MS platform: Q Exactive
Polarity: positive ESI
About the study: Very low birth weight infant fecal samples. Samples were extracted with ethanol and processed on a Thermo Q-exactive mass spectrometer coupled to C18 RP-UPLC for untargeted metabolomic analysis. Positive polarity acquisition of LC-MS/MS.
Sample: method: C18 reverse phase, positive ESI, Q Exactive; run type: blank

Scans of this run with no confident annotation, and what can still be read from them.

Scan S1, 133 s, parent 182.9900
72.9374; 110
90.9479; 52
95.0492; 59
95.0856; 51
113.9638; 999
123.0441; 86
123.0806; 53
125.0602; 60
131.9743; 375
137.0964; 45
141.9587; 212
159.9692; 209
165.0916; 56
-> Reads as inorganic or metal-containing ion. A better scan would help confirm this.

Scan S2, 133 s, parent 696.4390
87.0442; 217 [C4H7O2+]
89.0598; 999 [C4H9O2+ from *CCOCCO]
115.0462; 47
133.0862; 573 [C6H13O3+ from *CCOCCOCCO]
177.1129; 84 [C8H17O4+ from *CCOCCOCCOCCO]
247.1201; 41
567.5706; 51
630.9476; 49
643.6161; 56
-> [M+NH4]+ of C30H62O16, probably HO-PEG15-OH, OCCOCCOCCOCCOCCOCCOCCOCCOCCOCCOCCOCCOCCOCCOCCO. Likely class: Organooxygen compounds.
Candidates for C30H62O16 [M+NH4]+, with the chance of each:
  HO-PEG15-OH, OCCOCCOCCOCCOCCOCCOCCOCCOCCOCCOCCOCCOCCOCCOCCO (88%)
  not listed (12%)

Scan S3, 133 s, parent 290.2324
71.0497; 51 [C4H7O+]
90.9768; 712
99.0444; 44 [C5H7O2+]
109.1015; 408 [C8H13+]
123.0806; 64 [C8H11O+]
123.1169; 65 [C9H15+]
127.1119; 431 [C8H15O+]
151.1117; 65 [C10H15O+]
173.1325; 56 [C13H17+]
191.1432; 43 [C13H19O+ (C2H13NO3 lost)]
202.1073; 132
209.1538; 549 [C13H21O2+ (C2H11NO2 lost)]
210.1570; 56
220.9348; 176
227.1432; 54
227.1646; 999 [C13H23O3+ (C2H9NO lost)]
228.1680; 121
-> C15H32NO4+; most likely C15H28O4 as [M+NH4]+. No structure assigned. A better scan would help confirm this.

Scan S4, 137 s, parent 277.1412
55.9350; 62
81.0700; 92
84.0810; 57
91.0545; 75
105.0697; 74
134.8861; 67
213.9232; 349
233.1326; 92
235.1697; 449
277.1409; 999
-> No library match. No formula scored well. Small ions: 105.0697 C8H9+, 91.0545 C7H7+, 84.0810 C5H10N+, 81.0700 C6H9+.

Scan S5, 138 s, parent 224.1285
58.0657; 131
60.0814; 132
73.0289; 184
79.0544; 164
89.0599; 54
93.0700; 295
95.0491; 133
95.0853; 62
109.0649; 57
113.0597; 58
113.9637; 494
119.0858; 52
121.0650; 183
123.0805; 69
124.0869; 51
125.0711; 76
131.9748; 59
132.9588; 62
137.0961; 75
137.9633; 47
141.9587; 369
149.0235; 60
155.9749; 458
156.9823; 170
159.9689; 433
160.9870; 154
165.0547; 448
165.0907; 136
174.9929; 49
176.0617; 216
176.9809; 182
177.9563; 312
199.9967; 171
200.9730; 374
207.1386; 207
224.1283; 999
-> The ion is C12H18NO3+. A better scan would help confirm this. Much of the strong signal is not assigned to this ion.

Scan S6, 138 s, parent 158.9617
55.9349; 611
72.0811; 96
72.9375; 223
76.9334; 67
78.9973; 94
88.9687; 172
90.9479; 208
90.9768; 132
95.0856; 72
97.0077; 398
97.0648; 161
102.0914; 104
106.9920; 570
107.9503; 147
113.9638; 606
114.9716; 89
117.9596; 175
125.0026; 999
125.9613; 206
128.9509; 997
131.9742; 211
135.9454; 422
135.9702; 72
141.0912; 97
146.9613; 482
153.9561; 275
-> Reads as inorganic or metal-containing ion.

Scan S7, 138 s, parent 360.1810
105.0336; 352 [C7H5O+]
149.0599; 138 [C9H9O2+]
163.0756; 999 [C10H11O2+]
164.0704; 188 [C9H10NO2+]
166.0864; 160 [C9H12NO2+]
180.0662; 42 [C9H10NO3+]
182.0813; 42 [C9H12NO3+]
230.0479; 394
-> Tentatively Di(propylene glycol) dibenzoate, CC(COCC(C)OC(=O)c1ccccc1)OC(=O)c1ccccc1 or a related isomer (C20H22O5, [M+NH4]+). Likely class: Benzene and substituted derivatives.
Candidates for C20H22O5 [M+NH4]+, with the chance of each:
  Di(propylene glycol) dibenzoate, CC(COCC(C)OC(=O)c1ccccc1)OC(=O)c1ccccc1 (24%)
  2-(2-benzoyloxypropoxy)propyl benzoate, CC(COC(=O)c1ccccc1)OCC(C)OC(=O)c1ccccc1 (10%)
  3-(3-benzoyloxypropoxy)propyl benzoate, O=C(OCCCOCCCOC(=O)c1ccccc1)c1ccccc1 (7%)
  2-(1-benzoyloxypropan-2-yloxy)propyl benzoate, CC(COC(=O)c1ccccc1)OC(C)COC(=O)c1ccccc1 (4%)
  not listed (55%)

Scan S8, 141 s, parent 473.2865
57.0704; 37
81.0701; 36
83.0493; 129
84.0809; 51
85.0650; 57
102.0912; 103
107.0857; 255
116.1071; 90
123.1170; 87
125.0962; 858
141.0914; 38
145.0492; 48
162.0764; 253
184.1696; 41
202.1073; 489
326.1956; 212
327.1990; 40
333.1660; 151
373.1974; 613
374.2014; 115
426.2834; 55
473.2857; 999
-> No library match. Tentative formulas, best first: C23H41N2O8+ (score 0.31, explains 93%). Small ions: 125.0962 C8H13O+, 123.1170 C9H15+, 107.0857 C8H11+, 85.0650 C5H9O+, 84.0809 C5H10N+, 83.0493 C5H7O+.

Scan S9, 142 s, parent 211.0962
88.9526; 81
105.0336; 612 [C7H5O+]
106.0370; 46
149.0599; 999 [C9H9O2+ (C2H6O2 lost)]
150.0636; 141
152.0067; 54
168.0774; 84
-> Tentatively 2-(2-Hydroxyethoxy)ethyl benzoate, O=C(OCCOCCO)c1ccccc1 (C11H14O4, [M+H]+). Likely class: Benzene and substituted derivatives.
Candidates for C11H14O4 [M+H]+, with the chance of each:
  2-(2-Hydroxyethoxy)ethyl benzoate, O=C(OCCOCCO)c1ccccc1 (57%)
  not listed (43%)

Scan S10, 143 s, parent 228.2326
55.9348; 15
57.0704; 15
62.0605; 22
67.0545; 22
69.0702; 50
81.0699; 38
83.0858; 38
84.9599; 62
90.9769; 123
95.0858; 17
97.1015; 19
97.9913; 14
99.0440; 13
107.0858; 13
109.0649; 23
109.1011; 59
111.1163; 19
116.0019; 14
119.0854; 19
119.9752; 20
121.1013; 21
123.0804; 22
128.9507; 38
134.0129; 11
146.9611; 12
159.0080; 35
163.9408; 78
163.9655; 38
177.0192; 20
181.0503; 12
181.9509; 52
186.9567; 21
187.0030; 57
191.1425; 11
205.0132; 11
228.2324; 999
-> The ion is C14H30NO+. A better scan would help confirm this.

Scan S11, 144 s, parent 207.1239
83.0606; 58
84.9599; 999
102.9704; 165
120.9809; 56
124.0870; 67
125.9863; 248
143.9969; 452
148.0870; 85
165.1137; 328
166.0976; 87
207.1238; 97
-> Best ion formula, uncertain: C10H15N4O+. This spectrum alone may not be enough to confirm it. Much of the strong signal is not assigned to this ion.

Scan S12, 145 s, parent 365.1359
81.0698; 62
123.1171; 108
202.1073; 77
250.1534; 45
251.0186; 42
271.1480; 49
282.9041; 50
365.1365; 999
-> Best ion formula, uncertain: C20H22NaO5+. Another ion of the same compound would help confirm this.

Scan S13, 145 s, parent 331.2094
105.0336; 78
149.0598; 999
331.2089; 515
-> The ion is C15H32NaO6+. Another ion of the same compound would help confirm this.

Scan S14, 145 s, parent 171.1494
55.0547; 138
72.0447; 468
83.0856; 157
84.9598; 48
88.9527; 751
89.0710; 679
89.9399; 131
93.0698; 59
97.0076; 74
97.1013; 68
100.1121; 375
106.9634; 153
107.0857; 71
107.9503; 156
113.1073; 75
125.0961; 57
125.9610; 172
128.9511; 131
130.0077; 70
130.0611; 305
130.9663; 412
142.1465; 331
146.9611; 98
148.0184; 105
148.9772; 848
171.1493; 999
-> C9H19N2O+; most likely C9H18N2O as [M+H]+. No structure assigned. Much of the strong signal is not assigned to this ion.

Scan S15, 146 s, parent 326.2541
57.0341; 42 [C3H5O+]
59.0496; 999 [C3H7O+]
89.0598; 135 [C4H9O2+]
98.9843; 82
117.0909; 303 [C6H13O2+]
123.1169; 82 [C9H15+]
156.0767; 42
175.1331; 118 [C9H19O3+]
309.2274; 40 [C15H33O6+ (NH3 lost)]
-> Tentatively PPG (5), CC(O)COC(C)COC(C)COC(C)COC(C)CO (C15H32O6, [M+NH4]+). Likely class: Organooxygen compounds.
Candidates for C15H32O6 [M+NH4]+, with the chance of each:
  PPG (5), CC(O)COC(C)COC(C)COC(C)COC(C)CO (68%)
  OCCCOCCCOCCCOCCCOCCCO (9%)
  CC(O)COCC(C)OC(C)COCC(C)OC(C)CO (3%)
  not listed (20%)

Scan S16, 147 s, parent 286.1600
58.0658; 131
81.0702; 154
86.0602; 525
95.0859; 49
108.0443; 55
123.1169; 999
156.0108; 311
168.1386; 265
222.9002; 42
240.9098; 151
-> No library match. No formula scored well. Small ions: 168.1386 C10H18NO+, 123.1169 C9H15+, 86.0602 C4H8NO+, 81.0702 C6H9+, 58.0658 C3H8N+.
